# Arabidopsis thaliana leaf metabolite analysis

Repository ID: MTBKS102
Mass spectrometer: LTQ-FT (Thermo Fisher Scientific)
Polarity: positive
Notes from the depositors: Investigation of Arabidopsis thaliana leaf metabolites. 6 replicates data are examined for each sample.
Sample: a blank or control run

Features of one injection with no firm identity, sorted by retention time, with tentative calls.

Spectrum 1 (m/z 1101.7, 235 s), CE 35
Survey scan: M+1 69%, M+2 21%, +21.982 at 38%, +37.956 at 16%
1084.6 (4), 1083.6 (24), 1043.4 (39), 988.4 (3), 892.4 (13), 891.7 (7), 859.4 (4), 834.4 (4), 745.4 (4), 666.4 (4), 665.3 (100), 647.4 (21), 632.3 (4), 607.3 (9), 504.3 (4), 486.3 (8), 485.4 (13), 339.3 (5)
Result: [M+H]+ of C60H92N8O11; a weak lead is Aureobasidin A, CCC(C)C1NC(=O)C2CCCN2C(=O)C(Cc2ccccc2)N(C)C(=O)C(Cc2ccccc2)NC(=O)C(C(C)C)N(C)C(=O)C(C(C)CC)OC(=O)C(C(C)(C)O)N(C)C(=O)C(CC(C)C)NC(=O)C(C(C)C)N(C)C1=O or something close to it. Likely class: Peptidomimetics. A better scan would help confirm this. Confidence 0.52.
Chance of each structure for C60H92N8O11 [M+H]+: Aureobasidin A, CCC(C)C1NC(=O)C2CCCN2C(=O)C(Cc2ccccc2)N(C)C(=O)C(Cc2ccccc2)NC(=O)C(C(C)C)N(C)C(=O)C(C(C)CC)OC(=O)C(C(C)(C)O)N(C)C(=O)C(CC(C)C)NC(=O)C(C(C)C)N(C)C1=O (52%); CCC(C)C1OC(=O)C(C(C)(C)O)N(C)C(=O)C(CC(C)C)NC(=O)C(C(C)C)N(C)C(=O)C(CC(C)C)NC(=O)C2CCCN2C(=O)C(Cc2ccccc2)N(C)C(=O)C(Cc2ccccc2)NC(=O)C(C(C)C)N(C)C1=O (10%); CCC(C)C1N=C(O)C2CCCN2C(=O)C(C(O)c2ccccc2)N(C)C(=O)C(Cc2ccccc2)N=C(O)C(C(C)C)N(C)C(=O)C(C(C)CC)OC(=O)C(C(C)C)N(C)C(=O)C(CC(C)C)N=C(O)C(C(C)C)N(C)C1=O (5%); CCC(C)C1NC(=O)C2CCCN2C(=O)C(Cc2ccccc2)N(C)C(=O)C(Cc2ccccc2)NC(=O)C(C(C)C)N(C)C(=O)C(C(C)CC)OC(=O)C(C(O)CC)N(C)C(=O)C(CC(C)C)NC(=O)C(C(C)C)N(C)C1=O (4%); CCC(C)C1NC(=O)C2CCCN2C(=O)C(Cc2ccccc2)N(C)C(=O)C(Cc2ccccc2)NC(=O)C(C(C)C)N(C)C(=O)C(C(C)CC)OC(=O)C(C(C)CO)N(C)C(=O)C(CC(C)C)NC(=O)C(C(C)C)N(C)C1=O (3%); none of these (26%)

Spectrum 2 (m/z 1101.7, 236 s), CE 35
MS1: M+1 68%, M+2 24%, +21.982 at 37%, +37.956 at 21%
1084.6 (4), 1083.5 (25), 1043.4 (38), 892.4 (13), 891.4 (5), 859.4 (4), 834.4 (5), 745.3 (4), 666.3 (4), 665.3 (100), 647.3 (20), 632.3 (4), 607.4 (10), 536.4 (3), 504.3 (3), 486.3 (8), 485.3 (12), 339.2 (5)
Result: [M+H]+ of C60H92N8O11; a weak lead is Aureobasidin A, CCC(C)C1NC(=O)C2CCCN2C(=O)C(Cc2ccccc2)N(C)C(=O)C(Cc2ccccc2)NC(=O)C(C(C)C)N(C)C(=O)C(C(C)CC)OC(=O)C(C(C)(C)O)N(C)C(=O)C(CC(C)C)NC(=O)C(C(C)C)N(C)C1=O or something close to it. A better scan would help confirm this. Confidence 0.58.
Chance of each structure for C60H92N8O11 [M+H]+: Aureobasidin A, CCC(C)C1NC(=O)C2CCCN2C(=O)C(Cc2ccccc2)N(C)C(=O)C(Cc2ccccc2)NC(=O)C(C(C)C)N(C)C(=O)C(C(C)CC)OC(=O)C(C(C)(C)O)N(C)C(=O)C(CC(C)C)NC(=O)C(C(C)C)N(C)C1=O (58%); CCC(C)C1OC(=O)C(C(C)(C)O)N(C)C(=O)C(CC(C)C)NC(=O)C(C(C)C)N(C)C(=O)C(CC(C)C)NC(=O)C2CCCN2C(=O)C(Cc2ccccc2)N(C)C(=O)C(Cc2ccccc2)NC(=O)C(C(C)C)N(C)C1=O (3%); none of these (39%)

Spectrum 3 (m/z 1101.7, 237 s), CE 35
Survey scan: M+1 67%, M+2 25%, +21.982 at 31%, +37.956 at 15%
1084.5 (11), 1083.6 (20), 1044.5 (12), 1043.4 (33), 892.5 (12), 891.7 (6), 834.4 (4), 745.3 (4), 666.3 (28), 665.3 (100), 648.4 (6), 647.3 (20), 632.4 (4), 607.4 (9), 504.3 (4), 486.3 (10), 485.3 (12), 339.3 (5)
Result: [M+H]+ of C60H92N8O11; a weak lead is Aureobasidin A, CCC(C)C1NC(=O)C2CCCN2C(=O)C(Cc2ccccc2)N(C)C(=O)C(Cc2ccccc2)NC(=O)C(C(C)C)N(C)C(=O)C(C(C)CC)OC(=O)C(C(C)(C)O)N(C)C(=O)C(CC(C)C)NC(=O)C(C(C)C)N(C)C1=O or something close to it. Likely class: Peptidomimetics. A better scan would help confirm this. Confidence 0.52.
Chance of each structure for C60H92N8O11 [M+H]+: Aureobasidin A, CCC(C)C1NC(=O)C2CCCN2C(=O)C(Cc2ccccc2)N(C)C(=O)C(Cc2ccccc2)NC(=O)C(C(C)C)N(C)C(=O)C(C(C)CC)OC(=O)C(C(C)(C)O)N(C)C(=O)C(CC(C)C)NC(=O)C(C(C)C)N(C)C1=O (52%); CCC(C)C1OC(=O)C(C(C)(C)O)N(C)C(=O)C(CC(C)C)NC(=O)C(C(C)C)N(C)C(=O)C(CC(C)C)NC(=O)C2CCCN2C(=O)C(Cc2ccccc2)N(C)C(=O)C(Cc2ccccc2)NC(=O)C(C(C)C)N(C)C1=O (10%); CCC(C)C1N=C(O)C2CCCN2C(=O)C(C(O)c2ccccc2)N(C)C(=O)C(Cc2ccccc2)N=C(O)C(C(C)C)N(C)C(=O)C(C(C)CC)OC(=O)C(C(C)C)N(C)C(=O)C(CC(C)C)N=C(O)C(C(C)C)N(C)C1=O (5%); CCC(C)C1NC(=O)C2CCCN2C(=O)C(Cc2ccccc2)N(C)C(=O)C(Cc2ccccc2)NC(=O)C(C(C)C)N(C)C(=O)C(C(C)CC)OC(=O)C(C(O)CC)N(C)C(=O)C(CC(C)C)NC(=O)C(C(C)C)N(C)C1=O (4%); CCC(C)C1NC(=O)C2CCCN2C(=O)C(Cc2ccccc2)N(C)C(=O)C(Cc2ccccc2)NC(=O)C(C(C)C)N(C)C(=O)C(C(C)CC)OC(=O)C(C(C)CO)N(C)C(=O)C(CC(C)C)NC(=O)C(C(C)C)N(C)C1=O (3%); none of these (26%)

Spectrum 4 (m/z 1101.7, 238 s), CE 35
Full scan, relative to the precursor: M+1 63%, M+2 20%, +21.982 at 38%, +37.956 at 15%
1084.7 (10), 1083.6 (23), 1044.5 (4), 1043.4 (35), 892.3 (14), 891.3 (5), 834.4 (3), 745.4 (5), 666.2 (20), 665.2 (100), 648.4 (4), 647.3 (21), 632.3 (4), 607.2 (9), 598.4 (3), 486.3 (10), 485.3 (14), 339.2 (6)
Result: [M+H]+ of C60H92N8O11; a weak lead is Aureobasidin A, CCC(C)C1NC(=O)C2CCCN2C(=O)C(Cc2ccccc2)N(C)C(=O)C(Cc2ccccc2)NC(=O)C(C(C)C)N(C)C(=O)C(C(C)CC)OC(=O)C(C(C)(C)O)N(C)C(=O)C(CC(C)C)NC(=O)C(C(C)C)N(C)C1=O or something close to it. A better scan would help confirm this. Confidence 0.58.
Chance of each structure for C60H92N8O11 [M+H]+: Aureobasidin A, CCC(C)C1NC(=O)C2CCCN2C(=O)C(Cc2ccccc2)N(C)C(=O)C(Cc2ccccc2)NC(=O)C(C(C)C)N(C)C(=O)C(C(C)CC)OC(=O)C(C(C)(C)O)N(C)C(=O)C(CC(C)C)NC(=O)C(C(C)C)N(C)C1=O (58%); CCC(C)C1OC(=O)C(C(C)(C)O)N(C)C(=O)C(CC(C)C)NC(=O)C(C(C)C)N(C)C(=O)C(CC(C)C)NC(=O)C2CCCN2C(=O)C(Cc2ccccc2)N(C)C(=O)C(Cc2ccccc2)NC(=O)C(C(C)C)N(C)C1=O (3%); none of these (39%)

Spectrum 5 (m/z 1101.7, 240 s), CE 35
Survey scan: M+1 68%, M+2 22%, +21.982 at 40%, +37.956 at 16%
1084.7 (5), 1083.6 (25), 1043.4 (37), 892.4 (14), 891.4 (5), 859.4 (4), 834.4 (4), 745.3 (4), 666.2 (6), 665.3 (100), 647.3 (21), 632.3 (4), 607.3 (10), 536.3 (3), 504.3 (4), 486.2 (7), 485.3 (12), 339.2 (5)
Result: [M+H]+ of C60H92N8O11; a weak lead is Aureobasidin A, CCC(C)C1NC(=O)C2CCCN2C(=O)C(Cc2ccccc2)N(C)C(=O)C(Cc2ccccc2)NC(=O)C(C(C)C)N(C)C(=O)C(C(C)CC)OC(=O)C(C(C)(C)O)N(C)C(=O)C(CC(C)C)NC(=O)C(C(C)C)N(C)C1=O or something close to it. A better scan would help confirm this. Confidence 0.52.
Chance of each structure for C60H92N8O11 [M+H]+: Aureobasidin A, CCC(C)C1NC(=O)C2CCCN2C(=O)C(Cc2ccccc2)N(C)C(=O)C(Cc2ccccc2)NC(=O)C(C(C)C)N(C)C(=O)C(C(C)CC)OC(=O)C(C(C)(C)O)N(C)C(=O)C(CC(C)C)NC(=O)C(C(C)C)N(C)C1=O (52%); CCC(C)C1OC(=O)C(C(C)(C)O)N(C)C(=O)C(CC(C)C)NC(=O)C(C(C)C)N(C)C(=O)C(CC(C)C)NC(=O)C2CCCN2C(=O)C(Cc2ccccc2)N(C)C(=O)C(Cc2ccccc2)NC(=O)C(C(C)C)N(C)C1=O (9%); CCC(C)C1NC(=O)C2CCCN2C(=O)C(Cc2ccccc2)N(C)C(=O)C(Cc2ccccc2)NC(=O)C(C(C)C)N(C)C(=O)C(C(C)CC)OC(=O)C(C(O)CC)N(C)C(=O)C(CC(C)C)NC(=O)C(C(C)C)N(C)C1=O (4%); CCC(C)C1NC(=O)C2CCCN2C(=O)C(Cc2ccccc2)N(C)C(=O)C(Cc2ccccc2)NC(=O)C(C(C)C)N(C)C(=O)C(C(C)CC)OC(=O)C(C(C)CO)N(C)C(=O)C(CC(C)C)NC(=O)C(C(C)C)N(C)C1=O (3%); none of these (32%)

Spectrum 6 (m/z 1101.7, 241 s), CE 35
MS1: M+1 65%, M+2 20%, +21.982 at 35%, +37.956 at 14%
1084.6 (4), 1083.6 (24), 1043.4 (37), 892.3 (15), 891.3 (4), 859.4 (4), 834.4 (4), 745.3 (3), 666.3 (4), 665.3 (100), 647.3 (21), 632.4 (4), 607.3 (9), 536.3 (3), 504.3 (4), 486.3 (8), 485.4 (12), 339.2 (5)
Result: [M+H]+ of C60H92N8O11; a weak lead is Aureobasidin A, CCC(C)C1NC(=O)C2CCCN2C(=O)C(Cc2ccccc2)N(C)C(=O)C(Cc2ccccc2)NC(=O)C(C(C)C)N(C)C(=O)C(C(C)CC)OC(=O)C(C(C)(C)O)N(C)C(=O)C(CC(C)C)NC(=O)C(C(C)C)N(C)C1=O or something close to it. Confidence 0.56.
Chance of each structure for C60H92N8O11 [M+H]+: Aureobasidin A, CCC(C)C1NC(=O)C2CCCN2C(=O)C(Cc2ccccc2)N(C)C(=O)C(Cc2ccccc2)NC(=O)C(C(C)C)N(C)C(=O)C(C(C)CC)OC(=O)C(C(C)(C)O)N(C)C(=O)C(CC(C)C)NC(=O)C(C(C)C)N(C)C1=O (56%); none of these (44%)

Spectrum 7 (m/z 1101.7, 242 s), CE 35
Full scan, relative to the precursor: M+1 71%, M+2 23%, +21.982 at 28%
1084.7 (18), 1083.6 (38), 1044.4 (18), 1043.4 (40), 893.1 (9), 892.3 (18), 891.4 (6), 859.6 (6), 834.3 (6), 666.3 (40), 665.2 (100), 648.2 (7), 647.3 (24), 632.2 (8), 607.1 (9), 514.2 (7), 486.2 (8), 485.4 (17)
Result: [M+H]+ of C60H92N8O11; a weak lead is Aureobasidin A, CCC(C)C1NC(=O)C2CCCN2C(=O)C(Cc2ccccc2)N(C)C(=O)C(Cc2ccccc2)NC(=O)C(C(C)C)N(C)C(=O)C(C(C)CC)OC(=O)C(C(C)(C)O)N(C)C(=O)C(CC(C)C)NC(=O)C(C(C)C)N(C)C1=O or something close to it. A better scan would help confirm this. Confidence 0.52.
Chance of each structure for C60H92N8O11 [M+H]+: Aureobasidin A, CCC(C)C1NC(=O)C2CCCN2C(=O)C(Cc2ccccc2)N(C)C(=O)C(Cc2ccccc2)NC(=O)C(C(C)C)N(C)C(=O)C(C(C)CC)OC(=O)C(C(C)(C)O)N(C)C(=O)C(CC(C)C)NC(=O)C(C(C)C)N(C)C1=O (52%); CCC(C)C1OC(=O)C(C(C)(C)O)N(C)C(=O)C(CC(C)C)NC(=O)C(C(C)C)N(C)C(=O)C(CC(C)C)NC(=O)C2CCCN2C(=O)C(Cc2ccccc2)N(C)C(=O)C(Cc2ccccc2)NC(=O)C(C(C)C)N(C)C1=O (9%); CCC(C)C1NC(=O)C2CCCN2C(=O)C(Cc2ccccc2)N(C)C(=O)C(Cc2ccccc2)NC(=O)C(C(C)C)N(C)C(=O)C(C(C)CC)OC(=O)C(C(O)CC)N(C)C(=O)C(CC(C)C)NC(=O)C(C(C)C)N(C)C1=O (4%); CCC(C)C1NC(=O)C2CCCN2C(=O)C(Cc2ccccc2)N(C)C(=O)C(Cc2ccccc2)NC(=O)C(C(C)C)N(C)C(=O)C(C(C)CC)OC(=O)C(C(C)CO)N(C)C(=O)C(CC(C)C)NC(=O)C(C(C)C)N(C)C1=O (3%); none of these (32%)

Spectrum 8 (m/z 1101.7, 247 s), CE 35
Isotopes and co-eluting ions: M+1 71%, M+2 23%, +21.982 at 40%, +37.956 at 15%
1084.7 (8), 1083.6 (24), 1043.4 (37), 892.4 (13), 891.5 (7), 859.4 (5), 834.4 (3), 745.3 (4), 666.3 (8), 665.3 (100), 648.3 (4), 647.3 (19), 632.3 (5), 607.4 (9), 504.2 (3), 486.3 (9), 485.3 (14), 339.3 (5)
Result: [M+H]+ of C60H92N8O11; a weak lead is Aureobasidin A, CCC(C)C1NC(=O)C2CCCN2C(=O)C(Cc2ccccc2)N(C)C(=O)C(Cc2ccccc2)NC(=O)C(C(C)C)N(C)C(=O)C(C(C)CC)OC(=O)C(C(C)(C)O)N(C)C(=O)C(CC(C)C)NC(=O)C(C(C)C)N(C)C1=O or something close to it. A better scan would help confirm this. Confidence 0.52.
Chance of each structure for C60H92N8O11 [M+H]+: Aureobasidin A, CCC(C)C1NC(=O)C2CCCN2C(=O)C(Cc2ccccc2)N(C)C(=O)C(Cc2ccccc2)NC(=O)C(C(C)C)N(C)C(=O)C(C(C)CC)OC(=O)C(C(C)(C)O)N(C)C(=O)C(CC(C)C)NC(=O)C(C(C)C)N(C)C1=O (52%); CCC(C)C1OC(=O)C(C(C)(C)O)N(C)C(=O)C(CC(C)C)NC(=O)C(C(C)C)N(C)C(=O)C(CC(C)C)NC(=O)C2CCCN2C(=O)C(Cc2ccccc2)N(C)C(=O)C(Cc2ccccc2)NC(=O)C(C(C)C)N(C)C1=O (9%); CCC(C)C1NC(=O)C2CCCN2C(=O)C(Cc2ccccc2)N(C)C(=O)C(Cc2ccccc2)NC(=O)C(C(C)C)N(C)C(=O)C(C(C)CC)OC(=O)C(C(O)CC)N(C)C(=O)C(CC(C)C)NC(=O)C(C(C)C)N(C)C1=O (4%); CCC(C)C1NC(=O)C2CCCN2C(=O)C(Cc2ccccc2)N(C)C(=O)C(Cc2ccccc2)NC(=O)C(C(C)C)N(C)C(=O)C(C(C)CC)OC(=O)C(C(C)CO)N(C)C(=O)C(CC(C)C)NC(=O)C(C(C)C)N(C)C1=O (3%); none of these (32%)

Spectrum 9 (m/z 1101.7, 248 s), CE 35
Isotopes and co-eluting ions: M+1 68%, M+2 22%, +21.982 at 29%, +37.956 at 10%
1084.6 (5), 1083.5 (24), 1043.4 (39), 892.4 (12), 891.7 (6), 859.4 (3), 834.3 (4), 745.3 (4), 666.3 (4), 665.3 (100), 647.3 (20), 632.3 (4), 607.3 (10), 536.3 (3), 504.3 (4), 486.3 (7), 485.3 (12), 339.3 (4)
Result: [M+H]+ of C60H92N8O11; a weak lead is Aureobasidin A, CCC(C)C1NC(=O)C2CCCN2C(=O)C(Cc2ccccc2)N(C)C(=O)C(Cc2ccccc2)NC(=O)C(C(C)C)N(C)C(=O)C(C(C)CC)OC(=O)C(C(C)(C)O)N(C)C(=O)C(CC(C)C)NC(=O)C(C(C)C)N(C)C1=O or something close to it. A better scan would help confirm this. Confidence 0.52.
Chance of each structure for C60H92N8O11 [M+H]+: Aureobasidin A, CCC(C)C1NC(=O)C2CCCN2C(=O)C(Cc2ccccc2)N(C)C(=O)C(Cc2ccccc2)NC(=O)C(C(C)C)N(C)C(=O)C(C(C)CC)OC(=O)C(C(C)(C)O)N(C)C(=O)C(CC(C)C)NC(=O)C(C(C)C)N(C)C1=O (52%); CCC(C)C1OC(=O)C(C(C)(C)O)N(C)C(=O)C(CC(C)C)NC(=O)C(C(C)C)N(C)C(=O)C(CC(C)C)NC(=O)C2CCCN2C(=O)C(Cc2ccccc2)N(C)C(=O)C(Cc2ccccc2)NC(=O)C(C(C)C)N(C)C1=O (9%); CCC(C)C1NC(=O)C2CCCN2C(=O)C(Cc2ccccc2)N(C)C(=O)C(Cc2ccccc2)NC(=O)C(C(C)C)N(C)C(=O)C(C(C)CC)OC(=O)C(C(O)CC)N(C)C(=O)C(CC(C)C)NC(=O)C(C(C)C)N(C)C1=O (4%); CCC(C)C1NC(=O)C2CCCN2C(=O)C(Cc2ccccc2)N(C)C(=O)C(Cc2ccccc2)NC(=O)C(C(C)C)N(C)C(=O)C(C(C)CC)OC(=O)C(C(C)CO)N(C)C(=O)C(CC(C)C)NC(=O)C(C(C)C)N(C)C1=O (3%); none of these (32%)

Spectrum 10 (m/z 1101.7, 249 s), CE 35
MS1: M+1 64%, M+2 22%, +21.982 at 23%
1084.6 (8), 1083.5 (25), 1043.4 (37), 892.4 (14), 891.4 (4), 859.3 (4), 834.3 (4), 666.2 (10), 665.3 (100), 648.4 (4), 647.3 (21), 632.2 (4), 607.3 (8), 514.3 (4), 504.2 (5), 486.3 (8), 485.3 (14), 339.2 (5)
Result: [M+H]+ of C60H92N8O11; a weak lead is Aureobasidin A, CCC(C)C1NC(=O)C2CCCN2C(=O)C(Cc2ccccc2)N(C)C(=O)C(Cc2ccccc2)NC(=O)C(C(C)C)N(C)C(=O)C(C(C)CC)OC(=O)C(C(C)(C)O)N(C)C(=O)C(CC(C)C)NC(=O)C(C(C)C)N(C)C1=O or something close to it. A better scan would help confirm this. Confidence 0.52.
Chance of each structure for C60H92N8O11 [M+H]+: Aureobasidin A, CCC(C)C1NC(=O)C2CCCN2C(=O)C(Cc2ccccc2)N(C)C(=O)C(Cc2ccccc2)NC(=O)C(C(C)C)N(C)C(=O)C(C(C)CC)OC(=O)C(C(C)(C)O)N(C)C(=O)C(CC(C)C)NC(=O)C(C(C)C)N(C)C1=O (52%); CCC(C)C1OC(=O)C(C(C)(C)O)N(C)C(=O)C(CC(C)C)NC(=O)C(C(C)C)N(C)C(=O)C(CC(C)C)NC(=O)C2CCCN2C(=O)C(Cc2ccccc2)N(C)C(=O)C(Cc2ccccc2)NC(=O)C(C(C)C)N(C)C1=O (9%); CCC(C)C1NC(=O)C2CCCN2C(=O)C(Cc2ccccc2)N(C)C(=O)C(Cc2ccccc2)NC(=O)C(C(C)C)N(C)C(=O)C(C(C)CC)OC(=O)C(C(O)CC)N(C)C(=O)C(CC(C)C)NC(=O)C(C(C)C)N(C)C1=O (4%); CCC(C)C1NC(=O)C2CCCN2C(=O)C(Cc2ccccc2)N(C)C(=O)C(Cc2ccccc2)NC(=O)C(C(C)C)N(C)C(=O)C(C(C)CC)OC(=O)C(C(C)CO)N(C)C(=O)C(CC(C)C)NC(=O)C(C(C)C)N(C)C1=O (3%); none of these (32%)

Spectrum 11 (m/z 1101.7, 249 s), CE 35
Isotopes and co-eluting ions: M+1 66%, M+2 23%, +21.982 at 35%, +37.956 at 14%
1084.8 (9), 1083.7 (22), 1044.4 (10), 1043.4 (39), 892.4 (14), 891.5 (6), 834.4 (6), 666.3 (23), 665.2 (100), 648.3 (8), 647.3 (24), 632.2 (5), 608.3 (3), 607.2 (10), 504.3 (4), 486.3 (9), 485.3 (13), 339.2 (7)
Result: [M+H]+ of C60H92N8O11; a weak lead is Aureobasidin A, CCC(C)C1NC(=O)C2CCCN2C(=O)C(Cc2ccccc2)N(C)C(=O)C(Cc2ccccc2)NC(=O)C(C(C)C)N(C)C(=O)C(C(C)CC)OC(=O)C(C(C)(C)O)N(C)C(=O)C(CC(C)C)NC(=O)C(C(C)C)N(C)C1=O or something close to it. Confidence 0.58.
Chance of each structure for C60H92N8O11 [M+H]+: Aureobasidin A, CCC(C)C1NC(=O)C2CCCN2C(=O)C(Cc2ccccc2)N(C)C(=O)C(Cc2ccccc2)NC(=O)C(C(C)C)N(C)C(=O)C(C(C)CC)OC(=O)C(C(C)(C)O)N(C)C(=O)C(CC(C)C)NC(=O)C(C(C)C)N(C)C1=O (58%); none of these (42%)

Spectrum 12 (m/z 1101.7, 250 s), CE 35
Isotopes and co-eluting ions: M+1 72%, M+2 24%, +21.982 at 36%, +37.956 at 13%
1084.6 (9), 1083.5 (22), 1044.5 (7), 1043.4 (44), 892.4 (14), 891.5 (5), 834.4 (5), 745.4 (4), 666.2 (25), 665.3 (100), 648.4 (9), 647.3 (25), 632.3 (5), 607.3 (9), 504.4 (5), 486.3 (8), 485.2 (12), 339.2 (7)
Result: [M+H]+ of C60H92N8O11; a weak lead is Aureobasidin A, CCC(C)C1NC(=O)C2CCCN2C(=O)C(Cc2ccccc2)N(C)C(=O)C(Cc2ccccc2)NC(=O)C(C(C)C)N(C)C(=O)C(C(C)CC)OC(=O)C(C(C)(C)O)N(C)C(=O)C(CC(C)C)NC(=O)C(C(C)C)N(C)C1=O or something close to it. A better scan would help confirm this. Confidence 0.52.
Chance of each structure for C60H92N8O11 [M+H]+: Aureobasidin A, CCC(C)C1NC(=O)C2CCCN2C(=O)C(Cc2ccccc2)N(C)C(=O)C(Cc2ccccc2)NC(=O)C(C(C)C)N(C)C(=O)C(C(C)CC)OC(=O)C(C(C)(C)O)N(C)C(=O)C(CC(C)C)NC(=O)C(C(C)C)N(C)C1=O (52%); CCC(C)C1OC(=O)C(C(C)(C)O)N(C)C(=O)C(CC(C)C)NC(=O)C(C(C)C)N(C)C(=O)C(CC(C)C)NC(=O)C2CCCN2C(=O)C(Cc2ccccc2)N(C)C(=O)C(Cc2ccccc2)NC(=O)C(C(C)C)N(C)C1=O (9%); CCC(C)C1NC(=O)C2CCCN2C(=O)C(Cc2ccccc2)N(C)C(=O)C(Cc2ccccc2)NC(=O)C(C(C)C)N(C)C(=O)C(C(C)CC)OC(=O)C(C(O)CC)N(C)C(=O)C(CC(C)C)NC(=O)C(C(C)C)N(C)C1=O (4%); CCC(C)C1NC(=O)C2CCCN2C(=O)C(Cc2ccccc2)N(C)C(=O)C(Cc2ccccc2)NC(=O)C(C(C)C)N(C)C(=O)C(C(C)CC)OC(=O)C(C(C)CO)N(C)C(=O)C(CC(C)C)NC(=O)C(C(C)C)N(C)C1=O (3%); none of these (32%)

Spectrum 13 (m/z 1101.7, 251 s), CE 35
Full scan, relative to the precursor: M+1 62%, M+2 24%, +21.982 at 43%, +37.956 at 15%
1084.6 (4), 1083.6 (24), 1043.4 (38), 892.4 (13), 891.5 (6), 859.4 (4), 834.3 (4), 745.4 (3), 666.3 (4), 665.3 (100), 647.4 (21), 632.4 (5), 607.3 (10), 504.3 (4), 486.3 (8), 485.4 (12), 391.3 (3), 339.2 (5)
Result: [M+H]+ of C60H92N8O11; a weak lead is Aureobasidin A, CCC(C)C1NC(=O)C2CCCN2C(=O)C(Cc2ccccc2)N(C)C(=O)C(Cc2ccccc2)NC(=O)C(C(C)C)N(C)C(=O)C(C(C)CC)OC(=O)C(C(C)(C)O)N(C)C(=O)C(CC(C)C)NC(=O)C(C(C)C)N(C)C1=O or something close to it. A better scan would help confirm this. Confidence 0.52.
Chance of each structure for C60H92N8O11 [M+H]+: Aureobasidin A, CCC(C)C1NC(=O)C2CCCN2C(=O)C(Cc2ccccc2)N(C)C(=O)C(Cc2ccccc2)NC(=O)C(C(C)C)N(C)C(=O)C(C(C)CC)OC(=O)C(C(C)(C)O)N(C)C(=O)C(CC(C)C)NC(=O)C(C(C)C)N(C)C1=O (52%); CCC(C)C1OC(=O)C(C(C)(C)O)N(C)C(=O)C(CC(C)C)NC(=O)C(C(C)C)N(C)C(=O)C(CC(C)C)NC(=O)C2CCCN2C(=O)C(Cc2ccccc2)N(C)C(=O)C(Cc2ccccc2)NC(=O)C(C(C)C)N(C)C1=O (9%); CCC(C)C1NC(=O)C2CCCN2C(=O)C(Cc2ccccc2)N(C)C(=O)C(Cc2ccccc2)NC(=O)C(C(C)C)N(C)C(=O)C(C(C)CC)OC(=O)C(C(O)CC)N(C)C(=O)C(CC(C)C)NC(=O)C(C(C)C)N(C)C1=O (4%); CCC(C)C1NC(=O)C2CCCN2C(=O)C(Cc2ccccc2)N(C)C(=O)C(Cc2ccccc2)NC(=O)C(C(C)C)N(C)C(=O)C(C(C)CC)OC(=O)C(C(C)CO)N(C)C(=O)C(CC(C)C)NC(=O)C(C(C)C)N(C)C1=O (3%); none of these (32%)

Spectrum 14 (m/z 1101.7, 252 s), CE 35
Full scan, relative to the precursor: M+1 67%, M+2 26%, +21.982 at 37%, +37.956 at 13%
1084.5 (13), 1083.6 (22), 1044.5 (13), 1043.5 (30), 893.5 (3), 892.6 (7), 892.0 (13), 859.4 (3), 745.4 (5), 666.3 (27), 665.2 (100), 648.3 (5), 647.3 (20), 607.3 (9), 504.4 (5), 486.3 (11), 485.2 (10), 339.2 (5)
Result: [M+H]+ of C60H92N8O11; a weak lead is Aureobasidin A, CCC(C)C1NC(=O)C2CCCN2C(=O)C(Cc2ccccc2)N(C)C(=O)C(Cc2ccccc2)NC(=O)C(C(C)C)N(C)C(=O)C(C(C)CC)OC(=O)C(C(C)(C)O)N(C)C(=O)C(CC(C)C)NC(=O)C(C(C)C)N(C)C1=O or something close to it. A better scan would help confirm this. Confidence 0.52.
Chance of each structure for C60H92N8O11 [M+H]+: Aureobasidin A, CCC(C)C1NC(=O)C2CCCN2C(=O)C(Cc2ccccc2)N(C)C(=O)C(Cc2ccccc2)NC(=O)C(C(C)C)N(C)C(=O)C(C(C)CC)OC(=O)C(C(C)(C)O)N(C)C(=O)C(CC(C)C)NC(=O)C(C(C)C)N(C)C1=O (52%); CCC(C)C1OC(=O)C(C(C)(C)O)N(C)C(=O)C(CC(C)C)NC(=O)C(C(C)C)N(C)C(=O)C(CC(C)C)NC(=O)C2CCCN2C(=O)C(Cc2ccccc2)N(C)C(=O)C(Cc2ccccc2)NC(=O)C(C(C)C)N(C)C1=O (9%); CCC(C)C1NC(=O)C2CCCN2C(=O)C(Cc2ccccc2)N(C)C(=O)C(Cc2ccccc2)NC(=O)C(C(C)C)N(C)C(=O)C(C(C)CC)OC(=O)C(C(O)CC)N(C)C(=O)C(CC(C)C)NC(=O)C(C(C)C)N(C)C1=O (4%); CCC(C)C1NC(=O)C2CCCN2C(=O)C(Cc2ccccc2)N(C)C(=O)C(Cc2ccccc2)NC(=O)C(C(C)C)N(C)C(=O)C(C(C)CC)OC(=O)C(C(C)CO)N(C)C(=O)C(CC(C)C)NC(=O)C(C(C)C)N(C)C1=O (3%); none of these (32%)

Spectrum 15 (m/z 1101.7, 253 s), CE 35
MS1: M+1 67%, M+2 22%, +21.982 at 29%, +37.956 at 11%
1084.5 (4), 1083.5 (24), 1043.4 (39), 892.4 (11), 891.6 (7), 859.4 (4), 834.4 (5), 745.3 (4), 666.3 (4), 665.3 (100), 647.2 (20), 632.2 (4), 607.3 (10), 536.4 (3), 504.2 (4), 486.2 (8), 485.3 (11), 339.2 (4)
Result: [M+H]+ of C60H92N8O11; a weak lead is Aureobasidin A, CCC(C)C1NC(=O)C2CCCN2C(=O)C(Cc2ccccc2)N(C)C(=O)C(Cc2ccccc2)NC(=O)C(C(C)C)N(C)C(=O)C(C(C)CC)OC(=O)C(C(C)(C)O)N(C)C(=O)C(CC(C)C)NC(=O)C(C(C)C)N(C)C1=O or something close to it. A better scan would help confirm this. Confidence 0.52.
Chance of each structure for C60H92N8O11 [M+H]+: Aureobasidin A, CCC(C)C1NC(=O)C2CCCN2C(=O)C(Cc2ccccc2)N(C)C(=O)C(Cc2ccccc2)NC(=O)C(C(C)C)N(C)C(=O)C(C(C)CC)OC(=O)C(C(C)(C)O)N(C)C(=O)C(CC(C)C)NC(=O)C(C(C)C)N(C)C1=O (52%); CCC(C)C1OC(=O)C(C(C)(C)O)N(C)C(=O)C(CC(C)C)NC(=O)C(C(C)C)N(C)C(=O)C(CC(C)C)NC(=O)C2CCCN2C(=O)C(Cc2ccccc2)N(C)C(=O)C(Cc2ccccc2)NC(=O)C(C(C)C)N(C)C1=O (9%); CCC(C)C1NC(=O)C2CCCN2C(=O)C(Cc2ccccc2)N(C)C(=O)C(Cc2ccccc2)NC(=O)C(C(C)C)N(C)C(=O)C(C(C)CC)OC(=O)C(C(O)CC)N(C)C(=O)C(CC(C)C)NC(=O)C(C(C)C)N(C)C1=O (4%); CCC(C)C1NC(=O)C2CCCN2C(=O)C(Cc2ccccc2)N(C)C(=O)C(Cc2ccccc2)NC(=O)C(C(C)C)N(C)C(=O)C(C(C)CC)OC(=O)C(C(C)CO)N(C)C(=O)C(CC(C)C)NC(=O)C(C(C)C)N(C)C1=O (3%); none of these (32%)
